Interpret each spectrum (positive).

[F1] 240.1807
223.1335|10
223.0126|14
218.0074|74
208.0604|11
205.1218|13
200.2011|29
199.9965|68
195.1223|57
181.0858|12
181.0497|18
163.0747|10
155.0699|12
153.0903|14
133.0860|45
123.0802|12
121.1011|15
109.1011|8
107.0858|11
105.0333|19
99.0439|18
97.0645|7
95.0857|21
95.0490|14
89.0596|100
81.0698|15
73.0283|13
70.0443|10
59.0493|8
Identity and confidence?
Likely formula C10H22O5 ([M+NH4]+, ion C10H26NO5+). Retention 4.3 min.

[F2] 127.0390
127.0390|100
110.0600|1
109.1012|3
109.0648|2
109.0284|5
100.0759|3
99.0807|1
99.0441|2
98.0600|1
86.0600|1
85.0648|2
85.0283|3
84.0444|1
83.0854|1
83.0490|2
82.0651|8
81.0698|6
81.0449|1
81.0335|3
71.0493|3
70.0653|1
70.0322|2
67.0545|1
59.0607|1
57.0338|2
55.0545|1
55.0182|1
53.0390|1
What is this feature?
Ion formula C6H7O3+; adduct and structure open. Retention 4.4 min.

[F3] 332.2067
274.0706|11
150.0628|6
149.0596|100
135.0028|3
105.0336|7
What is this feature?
Ion formula probably C16H30NO6+. This scan alone may not settle the call. Confidence 0.74. Retention 4.4 min.
Fragment ions: 105.0336 = C7H5O+ | 149.0596 = C9H9O2+ (C7H21NO4 lost)

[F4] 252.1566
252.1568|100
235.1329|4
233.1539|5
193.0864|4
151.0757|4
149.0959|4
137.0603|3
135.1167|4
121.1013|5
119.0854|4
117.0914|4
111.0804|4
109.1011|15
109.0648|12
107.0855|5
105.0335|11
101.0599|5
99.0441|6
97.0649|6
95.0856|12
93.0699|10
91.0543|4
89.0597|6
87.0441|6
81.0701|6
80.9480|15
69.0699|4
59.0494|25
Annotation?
Likely formula C12H23NO3 ([M+Na]+, ion C12H23NNaO3+). Class: Fatty Acyls. This ion alone may not settle the call. Confidence 0.86. Retention 4.2 min.
Fragment ions: 59.0494 = C3H7O+ (C9H16NNaO2 lost) | 69.0699 = C5H9+ (C7H14NNaO3 lost) | 81.0701 = C6H9+ (C6H14NNaO3 lost) | 87.0441 = C4H7O2+ (C8H16NNaO lost) | 91.0543 = C7H7+ (C5H16NNaO3 lost) | 93.0699 = C7H9+ (C5H14NNaO3 lost) | 95.0856 = C7H11+ (C5H12NNaO3 lost) | 97.0649 = C6H9O+ (C6H14NNaO2 lost) | 99.0441 = C5H7O2+ (C7H16NNaO lost) | 101.0599 = C5H9O2+ (C7H14NNaO lost) | 105.0335 = C7H5O+ (C5H18NNaO2 lost) | 107.0855 = C8H11+ (C4H12NNaO3 lost) | 109.0648 = C7H9O+ (C5H14NNaO2 lost) | 109.1011 = C8H13+ (C4H10NNaO3 lost) | 111.0804 = C7H11O+ (C5H12NNaO2 lost) | 117.0914 = C6H13O2+ (C6H10NNaO lost) | 119.0854 = C9H11+ (C3H12NNaO3 lost) | 121.1013 = C9H13+ (C3H10NNaO3 lost) | 135.1167 = C10H15+ (C2H8NNaO3 lost) | 137.0603 = C8H9O2+ (C4H14NNaO lost) | 149.0959 = C10H13O+ (C2H10NNaO2 lost) | 151.0757 = C9H11O2+ (C3H12NNaO lost) | 252.1568 = C12H23NNaO3+ precursor

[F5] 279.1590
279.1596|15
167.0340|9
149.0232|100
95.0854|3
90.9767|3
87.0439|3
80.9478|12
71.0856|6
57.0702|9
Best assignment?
[M+H]+ of C16H22O4; a weak lead is Dibutyl phthalate, CCCCOC(=O)c1ccccc1C(=O)OCCCC or something close to it. Class: Benzene and substituted derivatives. Confidence 0.64. Retention 4.4 min.
Ranked candidates for C16H22O4 [M+H]+: Dibutyl phthalate, CCCCOC(=O)c1ccccc1C(=O)OCCCC 0.64 | Diisobutyl phthalate, CC(C)COC(=O)c1ccccc1C(=O)OCC(C)C 0.08 | other 0.28
Fragment ions: 57.0702 = C4H9+ | 71.0856 = C5H11+ | 149.0232 = C8H5O3+ (C8H18O lost) | 167.0340 = C8H7O4+ (C8H16 lost) | 279.1596 = C16H23O4+ precursor

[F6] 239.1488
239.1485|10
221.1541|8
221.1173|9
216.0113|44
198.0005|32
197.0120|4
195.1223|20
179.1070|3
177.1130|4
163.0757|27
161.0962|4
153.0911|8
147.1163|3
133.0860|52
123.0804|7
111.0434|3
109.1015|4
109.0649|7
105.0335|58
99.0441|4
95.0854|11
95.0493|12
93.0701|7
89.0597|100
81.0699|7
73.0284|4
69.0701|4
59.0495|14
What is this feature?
[M+H]+ of C10H22O6; a weak lead is pentaethylene glycol, OCCOCCOCCOCCOCCO or something close to it. Class: Organooxygen compounds. Confidence 0.69. Retention 4.2 min.
Ranked candidates for C10H22O6 [M+H]+: pentaethylene glycol, OCCOCCOCCOCCOCCO 0.31 | other 0.69
Fragment ions: 59.0495 = C3H7O+ (C7H16O5 lost) | 69.0701 = C5H9+ (C5H14O6 lost) | 81.0699 = C6H9+ (C4H14O6 lost) | 89.0597 = C4H9O2+ (C6H14O4 lost) | 93.0701 = C7H9+ (C3H14O6 lost) | 95.0493 = C6H7O+ (C4H16O5 lost) | 95.0854 = C7H11+ (C3H12O6 lost) | 99.0441 = C5H7O2+ (C5H16O4 lost) | 105.0335 = C7H5O+ (C3H18O5 lost) | 109.0649 = C7H9O+ (C3H14O5 lost) | 109.1015 = C8H13+ (C2H10O6 lost) | 123.0804 = C8H11O+ (C2H12O5 lost) | 133.0860 = C6H13O3+ (C4H10O3 lost) | 153.0911 = C9H13O2+ (CH10O4 lost) | 177.1130 = C8H17O4+ (C2H6O2 lost) | 195.1223 = C8H19O5+ (C2H4O lost) | 239.1485 = C10H23O6+ precursor

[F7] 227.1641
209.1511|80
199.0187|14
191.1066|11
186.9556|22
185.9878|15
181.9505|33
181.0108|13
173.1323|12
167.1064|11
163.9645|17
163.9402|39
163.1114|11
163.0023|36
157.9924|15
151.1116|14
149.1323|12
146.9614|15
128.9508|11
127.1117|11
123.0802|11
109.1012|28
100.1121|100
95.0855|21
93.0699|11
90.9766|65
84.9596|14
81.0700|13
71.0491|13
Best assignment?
Ion formula probably C13H23O3+. Retention 4.4 min.

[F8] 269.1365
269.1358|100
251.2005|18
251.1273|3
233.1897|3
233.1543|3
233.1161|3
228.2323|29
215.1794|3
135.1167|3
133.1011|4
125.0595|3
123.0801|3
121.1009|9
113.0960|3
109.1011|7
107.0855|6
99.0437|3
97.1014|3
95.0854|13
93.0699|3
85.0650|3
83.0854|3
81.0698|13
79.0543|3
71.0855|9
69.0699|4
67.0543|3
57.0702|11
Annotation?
Ion formula probably C12H22NaO5+. This ion alone may not settle the call. Confidence 0.84. Retention 4.3 min.
Fragment ions: 57.0702 = C4H9+ | 67.0543 = C5H7+ | 69.0699 = C5H9+ | 71.0855 = C5H11+ (C7H11NaO5 lost) | 79.0543 = C6H7+ (C6H15NaO5 lost) | 81.0698 = C6H9+ (C6H13NaO5 lost) | 83.0854 = C6H11+ (C6H11NaO5 lost) | 85.0650 = C5H9O+ (C7H13NaO4 lost) | 93.0699 = C7H9+ (C5H13NaO5 lost) | 95.0854 = C7H11+ (C5H11NaO5 lost) | 97.1014 = C7H13+ (C5H9NaO5 lost) | 99.0437 = C5H7O2+ (C7H15NaO3 lost) | 107.0855 = C8H11+ (C4H11NaO5 lost) | 109.1011 = C8H13+ (C4H9NaO5 lost) | 113.0960 = C7H13O+ (C5H9NaO4 lost) | 121.1009 = C9H13+ (C3H9NaO5 lost) | 123.0801 = C8H11O+ (C4H11NaO4 lost) | 125.0595 = C7H9O2+ (C5H13NaO3 lost) | 133.1011 = C10H13+ (C2H9NaO5 lost) | 135.1167 = C10H15+ (C2H7NaO5 lost) | 269.1358 = C12H22NaO5+ precursor

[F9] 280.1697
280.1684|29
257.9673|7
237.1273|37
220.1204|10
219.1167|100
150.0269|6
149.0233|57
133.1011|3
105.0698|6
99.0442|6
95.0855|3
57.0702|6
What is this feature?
Ion formula probably C19H22NO+. Confidence 0.51. Retention 4.3 min.
Fragment ions: 57.0702 = C4H9+ | 105.0698 = C8H9+ (C11H13NO lost) | 219.1167 = C17H15+ (C2H7NO lost) | 237.1273 = C17H17O+ (C2H5N lost) | 280.1684 = C19H22NO+ precursor

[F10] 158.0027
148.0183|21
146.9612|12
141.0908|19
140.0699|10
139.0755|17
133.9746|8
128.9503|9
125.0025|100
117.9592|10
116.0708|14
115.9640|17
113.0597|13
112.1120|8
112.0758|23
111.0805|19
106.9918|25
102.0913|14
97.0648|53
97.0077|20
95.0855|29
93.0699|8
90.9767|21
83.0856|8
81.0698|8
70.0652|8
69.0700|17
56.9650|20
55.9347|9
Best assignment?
No confident formula. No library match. Retention 4.4 min.

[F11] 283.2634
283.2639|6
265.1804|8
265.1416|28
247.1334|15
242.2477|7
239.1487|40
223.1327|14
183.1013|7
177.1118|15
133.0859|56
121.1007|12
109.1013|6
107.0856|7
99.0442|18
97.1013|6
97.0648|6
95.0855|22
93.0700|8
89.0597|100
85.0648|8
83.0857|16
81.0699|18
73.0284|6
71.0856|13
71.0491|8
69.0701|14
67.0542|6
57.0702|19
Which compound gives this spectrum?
Likely formula C18H34O2 ([M+H]+, ion C18H35O2+). Confidence 0.89. Retention 4.4 min.
Fragment ions: 57.0702 = C4H9+ | 67.0542 = C5H7+ | 69.0701 = C5H9+ | 71.0491 = C4H7O+ | 71.0856 = C5H11+ | 73.0284 = C3H5O2+ | 81.0699 = C6H9+ | 83.0857 = C6H11+ | 85.0648 = C5H9O+ (C13H26O lost) | 93.0700 = C7H9+ (C11H26O2 lost) | 95.0855 = C7H11+ (C11H24O2 lost) | 97.0648 = C6H9O+ (C12H26O lost) | 97.1013 = C7H13+ (C11H22O2 lost) | 99.0442 = C5H7O2+ (C13H28 lost) | 107.0856 = C8H11+ (C10H24O2 lost) | 109.1013 = C8H13+ (C10H22O2 lost) | 121.1007 = C9H13+ (C9H22O2 lost) | 283.2639 = C18H35O2+ precursor

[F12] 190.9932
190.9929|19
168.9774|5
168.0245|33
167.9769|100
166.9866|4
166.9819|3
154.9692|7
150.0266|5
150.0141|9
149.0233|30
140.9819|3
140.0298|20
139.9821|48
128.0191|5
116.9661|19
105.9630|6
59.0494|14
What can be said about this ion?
Likely inorganic or metal-containing ion. Confidence 0.80. Retention 4.4 min.

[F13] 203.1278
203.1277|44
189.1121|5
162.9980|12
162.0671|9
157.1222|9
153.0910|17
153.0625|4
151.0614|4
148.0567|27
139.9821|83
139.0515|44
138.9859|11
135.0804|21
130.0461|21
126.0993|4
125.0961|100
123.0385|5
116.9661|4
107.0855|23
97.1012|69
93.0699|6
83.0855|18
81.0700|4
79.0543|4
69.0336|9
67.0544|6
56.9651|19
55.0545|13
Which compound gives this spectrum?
[M+H]+ of C10H18O4; a weak lead is COC(=O)CCCCCCCC(=O)O or something close to it. Confidence 0.51. Retention 4.3 min.
Ranked candidates for C10H18O4 [M+H]+: COC(=O)CCCCCCCC(=O)O 0.34 | Sebacic acid, O=C(O)CCCCCCCCC(=O)O 0.10 | other 0.56
Fragment ions: 55.0545 = C4H7+ (C6H12O4 lost) | 67.0544 = C5H7+ (C5H12O4 lost) | 69.0336 = C4H5O+ (C6H14O3 lost) | 79.0543 = C6H7+ (C4H12O4 lost) | 81.0700 = C6H9+ (C4H10O4 lost) | 83.0855 = C6H11+ (C4H8O4 lost) | 93.0699 = C7H9+ (C3H10O4 lost) | 97.1012 = C7H13+ (C3H6O4 lost) | 107.0855 = C8H11+ (C2H8O4 lost) | 125.0961 = C8H13O+ (C2H6O3 lost) | 135.0804 = C9H11O+ (CH8O3 lost) | 153.0910 = C9H13O2+ (CH6O2 lost) | 157.1222 = C9H17O2+ (CH2O2 lost) | 189.1121 = C9H17O4+ (CH2 lost) | 203.1277 = C10H19O4+ precursor

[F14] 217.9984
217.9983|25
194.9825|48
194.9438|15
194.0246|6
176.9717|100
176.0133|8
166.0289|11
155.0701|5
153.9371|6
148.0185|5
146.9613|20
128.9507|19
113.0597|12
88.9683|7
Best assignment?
Likely inorganic or metal-containing ion. Confidence 0.80. Retention 4.3 min.

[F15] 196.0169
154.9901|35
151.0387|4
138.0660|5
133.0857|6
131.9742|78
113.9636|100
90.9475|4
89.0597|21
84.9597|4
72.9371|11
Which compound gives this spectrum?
Likely iron adduct ion: FeC6H10N3O+. Confidence 0.73. Retention 4.3 min.

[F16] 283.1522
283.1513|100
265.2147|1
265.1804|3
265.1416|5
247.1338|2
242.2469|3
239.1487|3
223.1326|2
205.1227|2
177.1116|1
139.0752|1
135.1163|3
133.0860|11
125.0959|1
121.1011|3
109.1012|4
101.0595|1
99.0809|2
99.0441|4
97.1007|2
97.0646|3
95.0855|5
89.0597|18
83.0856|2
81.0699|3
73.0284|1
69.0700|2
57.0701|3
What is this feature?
Likely formula C13H24O5 ([M+Na]+, ion C13H24NaO5+). This ion alone may not settle the call. Confidence 0.73. Retention 4.4 min.
Fragment ions: 57.0701 = C4H9+ | 69.0700 = C5H9+ | 73.0284 = C3H5O2+ | 81.0699 = C6H9+ | 83.0856 = C6H11+ | 89.0597 = C4H9O2+ (C9H15NaO3 lost) | 95.0855 = C7H11+ (C6H13NaO5 lost) | 97.0646 = C6H9O+ (C7H15NaO4 lost) | 97.1007 = C7H13+ (C6H11NaO5 lost) | 99.0441 = C5H7O2+ (C8H17NaO3 lost) | 99.0809 = C6H11O+ (C7H13NaO4 lost) | 101.0595 = C5H9O2+ (C8H15NaO3 lost) | 109.1012 = C8H13+ (C5H11NaO5 lost) | 121.1011 = C9H13+ (C4H11NaO5 lost) | 125.0959 = C8H13O+ (C5H11NaO4 lost) | 133.0860 = C6H13O3+ (C7H11NaO2 lost) | 135.1163 = C10H15+ (C3H9NaO5 lost) | 139.0752 = C8H11O2+ (C5H13NaO3 lost) | 177.1116 = C8H17O4+ (C5H7NaO lost) | 205.1227 = C13H17O2+ (H7NaO3 lost) | 223.1326 = C13H19O3+ (H5NaO2 lost) | 265.1416 = C13H22NaO4+ (H2O lost) | 283.1513 = C13H24NaO5+ precursor

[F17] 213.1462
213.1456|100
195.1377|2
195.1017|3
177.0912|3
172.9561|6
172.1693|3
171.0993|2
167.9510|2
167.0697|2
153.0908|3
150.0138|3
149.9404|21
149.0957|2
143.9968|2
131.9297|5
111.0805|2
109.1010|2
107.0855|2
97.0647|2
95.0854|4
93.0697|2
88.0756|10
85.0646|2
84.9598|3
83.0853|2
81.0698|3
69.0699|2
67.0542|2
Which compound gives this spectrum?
No confident formula. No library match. Retention 4.3 min.

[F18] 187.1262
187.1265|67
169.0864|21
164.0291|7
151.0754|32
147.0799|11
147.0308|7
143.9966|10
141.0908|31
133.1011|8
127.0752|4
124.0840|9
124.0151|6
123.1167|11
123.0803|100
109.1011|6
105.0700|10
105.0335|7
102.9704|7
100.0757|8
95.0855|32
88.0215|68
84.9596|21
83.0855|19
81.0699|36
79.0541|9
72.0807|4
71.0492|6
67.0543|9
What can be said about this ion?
Ion formula probably C9H19N2S+. Retention 4.4 min.

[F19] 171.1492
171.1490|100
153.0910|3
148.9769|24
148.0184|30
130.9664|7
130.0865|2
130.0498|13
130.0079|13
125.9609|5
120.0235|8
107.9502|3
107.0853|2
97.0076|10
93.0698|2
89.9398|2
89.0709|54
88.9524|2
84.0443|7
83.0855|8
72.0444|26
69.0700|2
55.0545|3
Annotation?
Likely formula C9H18N2O ([M+H]+, ion C9H19N2O+). Retention 4.4 min.

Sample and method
MS platform: Q Exactive
Study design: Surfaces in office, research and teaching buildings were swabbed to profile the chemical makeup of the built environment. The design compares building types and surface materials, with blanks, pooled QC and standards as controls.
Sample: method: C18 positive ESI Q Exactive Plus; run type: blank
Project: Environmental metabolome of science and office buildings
Keywords: built environment
MassIVE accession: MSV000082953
